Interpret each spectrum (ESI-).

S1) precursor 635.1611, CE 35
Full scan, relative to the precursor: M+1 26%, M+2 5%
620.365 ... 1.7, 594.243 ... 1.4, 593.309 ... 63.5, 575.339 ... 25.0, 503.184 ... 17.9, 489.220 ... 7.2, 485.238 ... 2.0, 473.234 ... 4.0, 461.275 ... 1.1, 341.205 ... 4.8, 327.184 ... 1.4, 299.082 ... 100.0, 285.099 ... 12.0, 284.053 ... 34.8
Tentative composition C29H31O16-. A better scan would help confirm this. Much of the strong signal is not assigned to this ion. Retention time: 2910 s.

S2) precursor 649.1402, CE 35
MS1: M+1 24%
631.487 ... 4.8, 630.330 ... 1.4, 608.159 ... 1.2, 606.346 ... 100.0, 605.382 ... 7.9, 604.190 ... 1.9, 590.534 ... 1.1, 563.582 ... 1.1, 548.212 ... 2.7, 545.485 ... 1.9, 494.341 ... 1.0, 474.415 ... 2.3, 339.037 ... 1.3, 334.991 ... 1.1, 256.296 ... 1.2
Tentative composition C29H29O17-. A better scan would help confirm this. Much of the strong signal is not assigned to this ion. Retention time: 2911 s.

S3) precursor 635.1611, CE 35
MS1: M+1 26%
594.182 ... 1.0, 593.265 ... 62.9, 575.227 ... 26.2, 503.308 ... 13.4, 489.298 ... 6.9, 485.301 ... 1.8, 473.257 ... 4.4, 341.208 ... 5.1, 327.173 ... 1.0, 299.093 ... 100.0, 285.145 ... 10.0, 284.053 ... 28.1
Tentative composition C29H31O16-. A better scan would help confirm this. Estimated probability 0.73. Retention time: 2911 s.
Peak formulas, by exact mass: 299.093: C17H15O5-; 284.053: C12H12O8-•

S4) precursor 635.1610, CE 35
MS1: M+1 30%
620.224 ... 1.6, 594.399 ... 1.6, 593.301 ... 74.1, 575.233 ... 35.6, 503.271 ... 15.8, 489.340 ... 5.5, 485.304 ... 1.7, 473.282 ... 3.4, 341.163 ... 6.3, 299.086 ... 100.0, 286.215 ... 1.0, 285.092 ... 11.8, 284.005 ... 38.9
Tentative composition C29H31O16-. Much of the strong signal is not assigned to this ion. Retention time: 2914 s.

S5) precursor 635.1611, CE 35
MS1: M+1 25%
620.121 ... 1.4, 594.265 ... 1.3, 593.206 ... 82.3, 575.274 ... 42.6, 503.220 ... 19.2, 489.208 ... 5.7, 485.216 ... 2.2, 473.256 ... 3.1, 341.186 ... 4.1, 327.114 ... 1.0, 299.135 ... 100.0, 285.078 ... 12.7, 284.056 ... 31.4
Tentative composition C29H31O16-. A better scan would help confirm this. Retention time: 2916 s.

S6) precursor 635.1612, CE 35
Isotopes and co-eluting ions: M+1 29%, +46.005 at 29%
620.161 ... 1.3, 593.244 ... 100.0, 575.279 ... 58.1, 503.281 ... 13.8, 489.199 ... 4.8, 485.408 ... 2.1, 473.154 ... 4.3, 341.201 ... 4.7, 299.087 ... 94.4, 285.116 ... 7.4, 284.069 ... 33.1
Tentative composition C29H31O16-. Much of the strong signal is not assigned to this ion. Retention time: 2918 s.

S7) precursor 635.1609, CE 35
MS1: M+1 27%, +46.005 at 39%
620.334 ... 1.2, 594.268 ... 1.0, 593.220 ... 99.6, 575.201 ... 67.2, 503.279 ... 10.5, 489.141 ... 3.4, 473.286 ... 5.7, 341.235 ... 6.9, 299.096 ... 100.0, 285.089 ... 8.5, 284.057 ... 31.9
Ion formula C29H31O16-; adduct and structure open. A better scan would help confirm this. Much of the strong signal is not assigned to this ion. Retention time: 2920 s.

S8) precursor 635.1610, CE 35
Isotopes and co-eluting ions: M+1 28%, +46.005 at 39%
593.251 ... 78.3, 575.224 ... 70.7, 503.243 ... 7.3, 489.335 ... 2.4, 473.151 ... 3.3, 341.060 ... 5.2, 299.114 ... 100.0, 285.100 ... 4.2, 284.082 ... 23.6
Ion formula C29H31O16-; adduct and structure open. A better scan would help confirm this. Much of the strong signal is not assigned to this ion. Retention time: 2921 s.

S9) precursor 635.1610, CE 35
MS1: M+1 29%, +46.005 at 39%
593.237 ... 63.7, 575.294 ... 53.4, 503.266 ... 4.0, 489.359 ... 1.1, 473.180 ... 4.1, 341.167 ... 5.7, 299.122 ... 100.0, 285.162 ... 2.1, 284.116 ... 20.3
Ion formula C29H31O16-; adduct and structure open. A better scan would help confirm this. Much of the strong signal is not assigned to this ion. Retention time: 2923 s.

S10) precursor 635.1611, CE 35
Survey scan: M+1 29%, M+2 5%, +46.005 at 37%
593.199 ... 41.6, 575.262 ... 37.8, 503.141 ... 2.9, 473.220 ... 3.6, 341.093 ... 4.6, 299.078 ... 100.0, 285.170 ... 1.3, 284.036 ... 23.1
Tentative composition C29H31O16-. Retention time: 2925 s.

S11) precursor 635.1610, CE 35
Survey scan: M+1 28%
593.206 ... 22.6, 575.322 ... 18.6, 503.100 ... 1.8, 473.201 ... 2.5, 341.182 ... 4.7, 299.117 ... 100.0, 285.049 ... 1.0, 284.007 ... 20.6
Ion formula C29H31O16-; adduct and structure open. A better scan would help confirm this. Retention time: 2929 s.

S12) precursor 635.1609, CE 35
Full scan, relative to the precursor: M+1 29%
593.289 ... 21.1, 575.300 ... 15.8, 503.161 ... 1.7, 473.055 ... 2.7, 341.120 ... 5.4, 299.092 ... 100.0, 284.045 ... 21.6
Tentative composition C29H31O16-. Estimated probability 0.65. Retention time: 2930 s.
Peak formulas, by exact mass: 341.120: C23H17O3-; 299.092: C17H15O5-

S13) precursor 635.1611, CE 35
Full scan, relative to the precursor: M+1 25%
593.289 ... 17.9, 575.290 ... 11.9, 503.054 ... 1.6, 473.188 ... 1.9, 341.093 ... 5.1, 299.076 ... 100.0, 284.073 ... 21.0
Tentative composition C29H31O16-. A better scan would help confirm this. Retention time: 2931 s.

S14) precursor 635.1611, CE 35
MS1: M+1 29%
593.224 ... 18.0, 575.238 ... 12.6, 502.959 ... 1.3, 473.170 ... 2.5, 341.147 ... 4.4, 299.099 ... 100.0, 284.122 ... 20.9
Ion formula C29H31O16-; adduct and structure open. A better scan would help confirm this. Estimated probability 0.96. Retention time: 2934 s.
Peak formulas, by exact mass: 299.099: C10H19O10-; 284.122: C21H16O-•
Ranked candidates for C29H34O17 [M-H-H2O]-: Monoxerutin, CC1OC(OCC2OC(Oc3c(-c4ccc(O)c(O)c4)oc4cc(OCCO)cc(O)c4c3=O)C(O)C(O)C2O)C(O)C(O)C1O (0.22); none of these (0.78)

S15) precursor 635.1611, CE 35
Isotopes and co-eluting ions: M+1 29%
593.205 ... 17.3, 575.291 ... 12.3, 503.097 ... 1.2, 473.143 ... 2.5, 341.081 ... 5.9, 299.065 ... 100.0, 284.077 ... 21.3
Tentative composition C29H31O16-. A better scan would help confirm this. Much of the strong signal is not assigned to this ion. Retention time: 2935 s.

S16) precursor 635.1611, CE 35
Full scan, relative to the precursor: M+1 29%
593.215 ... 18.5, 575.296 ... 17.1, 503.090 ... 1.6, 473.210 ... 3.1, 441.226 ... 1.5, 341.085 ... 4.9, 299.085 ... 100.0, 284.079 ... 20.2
Ion formula C29H31O16-; adduct and structure open. A better scan would help confirm this. Retention time: 2937 s.

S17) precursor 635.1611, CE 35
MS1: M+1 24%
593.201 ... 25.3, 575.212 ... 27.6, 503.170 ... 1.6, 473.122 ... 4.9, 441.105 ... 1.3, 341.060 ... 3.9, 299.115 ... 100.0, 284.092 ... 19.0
Tentative composition C29H31O16-. A better scan would help confirm this. Estimated probability 0.79. Retention time: 2939 s.
Peak formulas, by exact mass: 299.115: C14H19O7-
Ranked candidates for C29H32O16 [M-H]-: Multiflorin A, CC(=O)OCC1OC(OC2C(C)OC(Oc3c(-c4ccc(O)cc4)oc4cc(O)cc(O)c4c3=O)C(O)C2O)C(O)C(O)C1O (0.07); CC(=O)OCC1OC(OC2C(O)C(C)OC(Oc3c(-c4ccc(O)cc4)oc4cc(O)cc(O)c4c3=O)C2O)C(O)C(O)C1O (0.03); none of these (0.90)

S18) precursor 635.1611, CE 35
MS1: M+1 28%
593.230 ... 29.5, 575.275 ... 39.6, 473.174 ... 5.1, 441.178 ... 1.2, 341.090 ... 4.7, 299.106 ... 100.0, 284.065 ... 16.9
Ion formula C29H31O16-; adduct and structure open. A better scan would help confirm this. Retention time: 2941 s.

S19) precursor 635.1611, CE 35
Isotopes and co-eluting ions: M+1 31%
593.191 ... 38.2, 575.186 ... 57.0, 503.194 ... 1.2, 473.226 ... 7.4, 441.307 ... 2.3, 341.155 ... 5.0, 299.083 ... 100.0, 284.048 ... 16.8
Tentative composition C29H31O16-. A better scan would help confirm this. Much of the strong signal is not assigned to this ion. Retention time: 2943 s.

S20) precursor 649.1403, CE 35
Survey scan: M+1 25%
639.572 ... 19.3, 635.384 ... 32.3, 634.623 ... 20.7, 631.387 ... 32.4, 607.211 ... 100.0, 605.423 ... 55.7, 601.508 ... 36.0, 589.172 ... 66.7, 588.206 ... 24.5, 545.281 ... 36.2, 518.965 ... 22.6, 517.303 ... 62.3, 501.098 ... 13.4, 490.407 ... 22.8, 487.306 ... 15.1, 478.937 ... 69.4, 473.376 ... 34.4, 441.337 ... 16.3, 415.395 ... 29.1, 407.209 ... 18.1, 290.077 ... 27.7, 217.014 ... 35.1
Tentative composition C29H29O17-. Much of the strong signal is not assigned to this ion. Retention time: 2944 s.

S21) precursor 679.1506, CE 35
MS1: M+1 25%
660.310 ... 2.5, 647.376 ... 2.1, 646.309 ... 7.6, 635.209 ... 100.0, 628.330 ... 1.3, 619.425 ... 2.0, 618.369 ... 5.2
Ion formula C30H31O18-; adduct and structure open. A better scan would help confirm this. Much of the strong signal is not assigned to this ion. Retention time: 2947 s.

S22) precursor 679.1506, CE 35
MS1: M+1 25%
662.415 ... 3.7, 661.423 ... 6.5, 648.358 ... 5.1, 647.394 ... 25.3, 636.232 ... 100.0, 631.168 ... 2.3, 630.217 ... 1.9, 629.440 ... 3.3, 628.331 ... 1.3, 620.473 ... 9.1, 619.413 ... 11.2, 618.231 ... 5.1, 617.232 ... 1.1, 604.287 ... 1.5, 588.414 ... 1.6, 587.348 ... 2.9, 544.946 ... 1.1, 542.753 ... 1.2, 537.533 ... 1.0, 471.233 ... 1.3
Ion formula C30H31O18-; adduct and structure open. A better scan would help confirm this. Much of the strong signal is not assigned to this ion. Retention time: 2947 s.

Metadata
Listed for the study as a whole: Petroselinum crispum, blank sample
MS platform: LTQ-FT (Thermo Fisher Scientific)
Run details: treatment: cultivation shelf grown; tissue: root; organism: Petroselinum crispum; cultivar: Paramount
Title: LC-MS analysis of parsley
